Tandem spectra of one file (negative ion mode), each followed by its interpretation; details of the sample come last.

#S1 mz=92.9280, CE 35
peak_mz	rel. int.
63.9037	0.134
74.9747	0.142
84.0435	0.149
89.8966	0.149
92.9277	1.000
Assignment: Reads as inorganic or metal-containing ion. Estimated probability 0.65. tR 0.8 min.

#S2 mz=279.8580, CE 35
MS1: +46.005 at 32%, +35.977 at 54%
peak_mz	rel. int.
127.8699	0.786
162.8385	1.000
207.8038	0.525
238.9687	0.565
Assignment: Reads as inorganic or metal-containing ion. Estimated probability 0.65. tR 2.3 min.

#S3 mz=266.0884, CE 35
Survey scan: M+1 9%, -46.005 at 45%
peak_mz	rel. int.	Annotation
59.0134	0.469	C2H3O2-
71.0134	0.212	C3H3O2-
81.0717	0.094	C6H9-
89.0240	0.214	C3H5O3-
96.9289	0.096
100.0400	0.193	C4H6NO2-
101.0240	0.266	C4H5O3-
103.0933	0.093
115.0033	0.428	C4H3O4-
119.0346	0.223	C4H7O4-
125.8730	0.181
133.0138	0.742	C4H5O5-
185.8844	0.100
204.2322	0.121
219.8452	1.000
251.7981	0.121
Assignment: The ion is C9H16NO8-. Class: Organooxygen compounds. Estimated probability 1.00. tR 0.9 min.

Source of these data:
Species: Vibrio cholerae
Mass spectrometer: Thermo Fusion Orbitrap
Study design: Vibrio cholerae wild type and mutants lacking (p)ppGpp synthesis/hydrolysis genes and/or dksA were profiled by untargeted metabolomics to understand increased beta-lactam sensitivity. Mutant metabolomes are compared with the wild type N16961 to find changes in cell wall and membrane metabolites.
Material: bacterial cells
Strain: N16961 background
Method: rp neg
Study: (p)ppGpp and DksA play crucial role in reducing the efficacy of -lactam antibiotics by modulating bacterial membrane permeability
